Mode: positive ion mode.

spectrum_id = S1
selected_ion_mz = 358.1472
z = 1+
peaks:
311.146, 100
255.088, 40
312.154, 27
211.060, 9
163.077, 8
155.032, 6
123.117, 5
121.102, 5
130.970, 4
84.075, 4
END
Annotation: Ion formula probably C14H25NNaO8+. Another ion of the same compound would help confirm this. RT 3.3 min.

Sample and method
Source given for the study: environmental samples
Mass spectrometer: Q Exactive
Study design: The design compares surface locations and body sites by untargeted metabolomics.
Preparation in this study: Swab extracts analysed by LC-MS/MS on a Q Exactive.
Area: Driver
Material: car surface swab
Data set: MS Human habitat Group 3
